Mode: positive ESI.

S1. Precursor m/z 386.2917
    79.0566 23
    81.0693 29 = C6H9+
    85.0285 416 = C4H5O2+
    93.0694 25 = C7H9+
    95.0850 85 = C7H11+
    105.0684 29
    107.0859 46 = C8H11+
    109.1034 35
    131.0865 29 = C10H11+
    133.1034 33
    144.1043 28
    145.1016 37 = C11H13+
    149.0961 24 = C10H13O+
    157.0993 27
    163.1095 21
    183.1137 32
    189.1124 22 = C9H17O4+
    189.1638 46 = C14H21+
    197.1315 25
    207.1761 24
    225.1639 20
    266.1815 25
    309.2083 61 = C18H29O4+ (loss of C3H11NO)
    335.2347 44
    353.2462 124
    371.2583 120
    384.2816 63
    386.2906 999 = C21H40NO5+ (precursor)
-> Tentative composition C21H40NO5+. A better scan would help confirm this. Elutes at 3.5 min.

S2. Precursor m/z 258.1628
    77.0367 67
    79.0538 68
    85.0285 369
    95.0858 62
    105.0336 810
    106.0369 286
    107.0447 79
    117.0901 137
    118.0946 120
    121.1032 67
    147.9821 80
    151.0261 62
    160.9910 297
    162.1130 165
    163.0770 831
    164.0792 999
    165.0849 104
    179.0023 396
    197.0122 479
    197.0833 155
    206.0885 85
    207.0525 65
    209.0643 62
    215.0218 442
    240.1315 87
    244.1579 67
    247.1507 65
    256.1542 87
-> Low-mass fragments fit 95.0858 C7H11+, 79.0538 C6H7+. No confident formula. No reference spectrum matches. Elutes at 3.6 min.

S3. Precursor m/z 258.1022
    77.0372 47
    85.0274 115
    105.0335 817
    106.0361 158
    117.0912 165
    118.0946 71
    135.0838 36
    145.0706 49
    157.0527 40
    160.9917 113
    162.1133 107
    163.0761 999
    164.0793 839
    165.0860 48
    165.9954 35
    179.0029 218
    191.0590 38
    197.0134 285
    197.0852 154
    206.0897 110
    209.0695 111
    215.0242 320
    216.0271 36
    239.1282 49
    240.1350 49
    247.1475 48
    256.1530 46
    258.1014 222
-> Low-mass fragments fit 162.1133 C7H16NO3+, 117.0912 C6H13O2+. No confident formula. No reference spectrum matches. Elutes at 3.6 min.

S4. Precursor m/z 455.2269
    81.0710 113 = C6H9+
    91.0549 87 = C7H7+
    93.0676 59
    99.0443 43 = C5H7O2+
    105.0695 65 = C8H9+
    107.0874 56
    117.0703 54 = C9H9+
    119.0847 104
    121.0660 54 = C8H9O+
    128.0634 37 = C10H8+•
    129.0701 69 = C10H9+
    131.0872 34
    133.1004 90
    135.0832 53
    145.1011 89 = C11H13+
    146.1014 41
    147.1147 63
    157.1021 63 = C12H13+
    159.1171 173 = C12H15+
    196.1236 41
    199.1497 72 = C15H19+
    211.0963 37 = C11H15O4+
    290.2092 38
    338.2614 33
    355.2614 358
    356.2560 38
    453.2248 40
    455.2271 999
-> Composition C21H36NaO9+; not identified further. Another ion of the same compound would help confirm this. Elutes at 3.6 min.

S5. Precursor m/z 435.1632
    81.0694 25 = C6H9+
    82.0748 12
    83.0863 32 = C6H11+
    93.0701 14 = C7H9+
    97.1013 53 = C7H13+
    101.0591 12 = C5H9O2+
    105.0707 12 = C8H9+
    107.0864 28 = C8H11+
    125.0963 62 = C8H13O+
    143.0849 18
    171.0996 18 = C7H16NaO3+
    173.1356 13
    189.1132 36 = C9H17O4+
    227.1288 166 = C12H19O4+
    227.1797 12 = C17H23+
    228.1318 25
    235.1318 14 = C12H20NaO3+
    245.1400 165 = C12H21O5+
    246.1452 24
    299.1420 20
    381.3206 14
    397.2206 16
    397.3109 23
    401.3015 21
    415.2310 45
    416.3271 14
    432.2472 14
    435.1637 999 = C20H28NaO9+ (precursor)
-> Tentative composition C20H28NaO9+. Another ion of the same compound would help confirm this. Elutes at 3.6 min.

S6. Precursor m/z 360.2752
    83.0845 24
    85.0279 415 = C4H5O2+
    86.0297 19
    97.1029 20
    103.0383 21 = C4H7O3+
    105.0343 88 = C7H5O+
    107.0866 22 = C8H11+
    134.1070 19
    144.0991 34
    145.0502 73 = C6H9O4+
    145.0962 24
    147.1180 16
    163.0760 103 = C10H11O2+
    163.1460 23
    164.0821 36
    173.1182 17
    177.1276 16
    186.1039 16
    187.1014 20
    209.1180 16
    251.0920 15
    259.1688 19
    263.1590 19
    283.0374 16
    283.1810 28
    341.2516 27
    358.2599 42
    360.2744 999 = C19H38NO5+ (precursor)
-> Tentative composition C19H38NO5+. A better scan would help confirm this. Elutes at 3.6 min.

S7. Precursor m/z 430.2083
    81.0692 47 = C6H9+
    85.0270 97
    89.0590 181 = C4H9O2+
    95.0876 48
    97.0642 74 = C6H9O+
    97.1009 80 = C7H13+
    105.0343 218 = C7H5O+
    113.0610 95
    115.0391 157 = C5H7O3+
    119.0872 65
    121.0994 54
    125.0966 76 = C8H13O+
    149.0606 999 = C9H9O2+
    150.0642 130
    159.0633 70
    189.1139 69
    193.0876 185
    203.0940 149 = C12H13NO2+•
    213.1670 57
    227.1306 106 = C15H17NO+•
    235.1324 103
    245.1409 123 = C15H19NO2+•
    247.1174 165 = C11H19O6+
    249.1892 54
    307.1179 66
    351.1418 57
    415.2335 104
    428.3042 446
-> Ion C20H32NO9+, likely [M+NH4]+ of C20H28O9; structure open. Likely class: Benzene and substituted derivatives. A better scan would help confirm this. Elutes at 3.6 min.
Candidates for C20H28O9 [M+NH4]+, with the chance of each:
- 0.11 O=C(CCCC(=O)OCCOCCOC(=O)c1ccccc1)OCCOCCO (in silico)
- 0.89 not listed

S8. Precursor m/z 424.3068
    83.0861 52 = C6H11+
    93.0699 68 = C7H9+
    143.0836 85
    145.1035 52
    155.0869 59 = C12H11+
    157.1008 59 = C12H13+
    159.1181 42 = C12H15+
    169.1031 58
    183.1139 60
    185.1340 45 = C14H17+
    195.1156 66
    225.1651 67 = C17H21+
    227.1419 55
    235.1475 56
    245.1553 72
    271.1695 196
    293.1911 55 = C21H25O+
    297.1841 44
    317.2293 99
    335.2362 346
    336.2405 60
    353.2497 999 = C24H33O2+ (loss of H9NO3)
    354.2545 241
    355.2608 54
    371.2570 383
    372.2650 57
    389.2686 340 = C24H37O4+ (loss of H2O + NH3)
    424.3028 43 = C24H42NO5+ (precursor)
-> Tentatively 7-Ketodeoxycholic acid, CC(CCC(=O)O)C1CCC2C3C(=O)CC4CC(O)CCC4(C)C3CC(O)C12C (C24H38O5, [M+NH4]+). Likely class: Steroids and steroid derivatives. Elutes at 3.7 min.
Candidates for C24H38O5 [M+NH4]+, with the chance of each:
- 0.64 7-Ketodeoxycholic acid, CC(CCC(=O)O)C1CCC2C3C(=O)CC4CC(O)CCC4(C)C3CC(O)C12C
- 0.36 not listed

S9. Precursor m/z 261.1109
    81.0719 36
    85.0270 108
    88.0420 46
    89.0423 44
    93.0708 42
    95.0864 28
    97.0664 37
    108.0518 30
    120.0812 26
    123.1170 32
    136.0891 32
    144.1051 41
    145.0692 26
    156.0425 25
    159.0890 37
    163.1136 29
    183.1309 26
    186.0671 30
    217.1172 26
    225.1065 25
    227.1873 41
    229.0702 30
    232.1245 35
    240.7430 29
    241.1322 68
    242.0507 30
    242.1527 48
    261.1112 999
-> Low-mass fragments fit 123.1170 C9H15+, 120.0812 C8H10N+, 95.0864 C7H11+, 93.0708 C7H9+. No confident formula. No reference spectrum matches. Elutes at 3.7 min.

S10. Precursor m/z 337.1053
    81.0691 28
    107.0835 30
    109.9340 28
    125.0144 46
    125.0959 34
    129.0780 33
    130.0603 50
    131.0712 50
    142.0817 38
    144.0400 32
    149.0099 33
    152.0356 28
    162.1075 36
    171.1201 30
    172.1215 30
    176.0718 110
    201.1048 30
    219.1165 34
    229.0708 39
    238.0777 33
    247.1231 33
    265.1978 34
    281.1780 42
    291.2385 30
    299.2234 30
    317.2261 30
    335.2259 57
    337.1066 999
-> Tentative composition C18H18NaO5+. A better scan would help confirm this. Elutes at 3.7 min.

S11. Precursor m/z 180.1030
    91.0540 32 = C7H7+ (loss of C3H7NO2)
    95.0844 42
    96.0843 50
    105.0376 45
    108.0797 48
    110.0314 35
    113.0943 24
    120.0447 384 = C7H6NO+ (loss of C3H8O)
    120.9062 40
    121.1034 21
    123.0326 36
    133.0162 65
    134.0603 50 = C8H8NO+ (loss of C2H6O)
    136.0514 41 = C8H8O2+•
    137.0472 340 = C7H7NO2+•
    138.0499 36
    139.9597 35
    140.0695 35
    142.9868 44
    150.0557 39 = C8H8NO2+ (loss of C2H6)
    152.0717 290 = C8H10NO2+ (loss of C2H4)
    153.0760 111
    154.1022 24
    165.0783 191 = C9H11NO2+•
    169.0141 30
    180.1034 999 = C10H14NO2+ (precursor)
-> Ion C10H14NO2+, likely [M+H]+ of C10H13NO2; structure open. Likely class: Benzene and substituted derivatives. A better scan would help confirm this. Elutes at 3.8 min.
Candidates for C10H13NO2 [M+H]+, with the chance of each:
- 0.48 ethyl 4-(methylamino)benzoate, CCOC(=O)c1ccc(NC)cc1
- 0.52 not listed

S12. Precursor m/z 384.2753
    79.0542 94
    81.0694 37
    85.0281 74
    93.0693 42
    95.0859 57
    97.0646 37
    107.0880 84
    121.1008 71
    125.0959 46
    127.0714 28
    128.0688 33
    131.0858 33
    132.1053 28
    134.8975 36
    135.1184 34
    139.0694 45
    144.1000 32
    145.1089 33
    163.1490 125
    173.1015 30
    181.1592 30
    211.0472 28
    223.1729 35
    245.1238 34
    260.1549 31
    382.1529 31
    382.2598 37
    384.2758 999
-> Tentative composition C21H38NO5+. Elutes at 3.8 min.

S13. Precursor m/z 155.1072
    81.0347 52 = C5H5O+ (loss of C4H10O)
    81.0709 25
    95.0502 83 = C6H7O+ (loss of C3H8O)
    95.0849 276 = C7H11+ (loss of C2H4O2)
    96.0866 46
    101.0604 46 = C5H9O2+ (loss of C4H6)
    109.1009 999 = C8H13+ (loss of CH2O2)
    110.1028 87
    113.0598 48 = C6H9O2+ (loss of C3H6)
    113.0897 46
    113.9691 122
    115.8845 25
    125.9821 34
    137.0960 113 = C9H13O+ (loss of H2O)
    146.0130 42
    155.1077 141 = C9H15O2+ (precursor)
-> Ion C9H15O2+, likely [M+H]+ of C9H14O2; structure open. A better scan would help confirm this. Elutes at 3.8 min.

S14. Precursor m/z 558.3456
    81.0711 39
    85.0270 71
    93.0702 43 = C7H9+
    95.0881 39
    107.0853 41 = C8H11+
    121.1016 56 = C9H13+
    126.0236 123
    133.1000 83
    143.0853 50 = C11H11+
    145.0995 67
    155.0864 38
    156.0904 37
    157.1034 56
    159.1174 78 = C12H15+
    171.1174 47 = C13H15+
    173.1333 48 = C13H17+
    213.1653 50 = C16H21+
    227.1784 47
    241.1954 95 = C18H25+
    253.1991 68 = C16H29S+
    255.2123 64 = C19H27+
    379.3033 125 = C24H43OS+
    502.2978 70
    504.3163 999 = C29H46NO4S+ (loss of 3 H2O)
    505.3172 240
    506.3147 55 = C25H48NO7S+ (loss of C4H4)
    522.3251 123 = C29H48NO5S+ (loss of 2 H2O)
    523.3237 51
-> [M+H]+ of C29H51NO7S; a weak lead is CC(CCCC(C)C1CCC2C3C(O)CC4CC(O)CCC4(C)C3CC(O)C12C)C(=O)NCCS(=O)(=O)O or something close to it. Likely class: Steroids and steroid derivatives. Elutes at 3.8 min.
Candidates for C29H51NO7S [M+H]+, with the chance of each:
- 0.40 CC(CCCC(C)C1CCC2C3C(O)CC4CC(O)CCC4(C)C3CC(O)C12C)C(=O)NCCS(=O)(=O)O
- 0.06 CC(CCCC(C)C1CCC2C3C(O)CC4CC(O)CC(O)C4(C)C3CCC12C)C(=O)NCCS(=O)(=O)O
- 0.54 not listed

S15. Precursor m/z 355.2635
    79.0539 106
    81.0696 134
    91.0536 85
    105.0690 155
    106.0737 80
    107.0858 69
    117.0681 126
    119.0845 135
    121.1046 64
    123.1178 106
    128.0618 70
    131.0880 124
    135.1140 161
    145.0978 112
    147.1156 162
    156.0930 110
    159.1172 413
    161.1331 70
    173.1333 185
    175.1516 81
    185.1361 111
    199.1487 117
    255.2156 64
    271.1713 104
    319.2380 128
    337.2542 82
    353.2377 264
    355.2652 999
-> Composition C24H35O2+; not identified further. Elutes at 3.8 min.

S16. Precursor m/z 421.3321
    93.0698 73 = C7H9+
    107.0851 115 = C8H11+
    119.0863 177 = C9H11+
    129.0920 129 = C7H13O2+
    133.1003 78
    135.1186 92
    143.0859 108 = C11H11+
    145.1035 115
    147.1164 164 = C11H15+
    155.0845 75
    157.1034 113
    159.1188 154
    161.1349 93
    169.1024 80 = C13H13+
    173.1332 72 = C13H17+
    185.1322 76 = C14H17+
    199.1473 90
    213.1671 118
    227.1836 104
    239.1821 137
    245.1943 102
    253.1944 82
    349.2876 157
    353.2516 79
    367.3005 104 = C26H39O+ (loss of 3 H2O)
    385.3114 999 = C26H41O2+ (loss of 2 H2O)
    386.3150 240
    403.3184 182
-> Composition C26H45O4+; not identified further. A better scan would help confirm this. Elutes at 3.8 min.
Candidates, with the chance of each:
- 0.18 CC(CCC(O)CCO)C1CCC2C3C(O)CC4CC(O)CCC4(C)C3CC(O)C12C as [M+H-H2O]+
- 0.06 CCOC(=O)CCC(C)C1CCC2C3CCC4CC(O)CCC4(C)C3CC(O)C12C as [M+H]+
- 0.06 Obeticholic acid, CCC1C(O)C2C3CCC(C(C)CCC(=O)O)C3(C)CCC2C2(C)CCC(O)CC12 as [M+H]+
- 0.70 not listed

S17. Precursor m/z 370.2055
    79.0518 108
    81.0685 191
    83.0488 134 = C5H7O+
    86.0057 163 = C3H4NS+
    91.0537 290 = C7H7+
    93.0686 146
    95.0862 169 = C7H11+
    105.0710 258 = C8H9+
    109.0614 103
    109.1042 146
    116.0709 174 = C5H10NO2+
    119.0857 278 = C9H11+
    122.0298 169
    131.0863 140 = C10H11+
    132.0114 416 = C4H6NO2S+
    133.1013 225 = C10H13+
    143.0874 147
    145.1008 103 = C11H13+
    163.0919 105
    171.1174 111 = C13H15+
    189.1635 158 = C14H21+
    249.1877 136
    310.1845 437 = C17H28NO2S+ (loss of C2H4O2)
    324.2004 334 = C18H30NO2S+ (loss of CH2O2)
    335.2372 148
    353.2480 422
    354.2537 147
    370.2065 999 = C19H32NO4S+ (precursor)
-> Tentative composition C19H32NO4S+. Elutes at 3.9 min.

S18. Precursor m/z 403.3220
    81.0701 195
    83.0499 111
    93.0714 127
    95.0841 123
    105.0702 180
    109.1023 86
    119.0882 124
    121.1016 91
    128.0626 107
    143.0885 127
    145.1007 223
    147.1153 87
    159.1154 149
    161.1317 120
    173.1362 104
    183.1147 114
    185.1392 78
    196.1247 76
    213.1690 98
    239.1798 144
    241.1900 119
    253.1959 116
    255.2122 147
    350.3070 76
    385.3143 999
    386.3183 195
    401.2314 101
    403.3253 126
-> Composition C26H43O3+; not identified further. Elutes at 3.9 min.

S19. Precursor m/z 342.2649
    85.0284 999 = C4H5O2+
    86.0295 30
    95.0850 41 = C7H11+
    98.0712 21
    105.0334 73 = C7H5O+
    121.1038 20
    144.1042 56
    163.0744 120
    181.1585 26
    240.2381 21
    283.1924 141 = C16H27O4+ (loss of C3H9N)
    342.2653 967 = C19H36NO4+ (precursor)
-> A weak lead: CAR 12:1, C19H36NO4, [M]+. Elutes at 3.9 min.

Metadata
Sample origin: Homo sapiens
Acquired on: maXis
Study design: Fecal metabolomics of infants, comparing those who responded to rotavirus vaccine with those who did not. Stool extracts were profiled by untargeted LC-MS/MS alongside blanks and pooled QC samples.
Clinical group: rotavirus vaccine non-responder
Treatment: antibiotic use: <1 month
Cesarean delivery: No
Material: stool
Extract: 90% ethanol
Study: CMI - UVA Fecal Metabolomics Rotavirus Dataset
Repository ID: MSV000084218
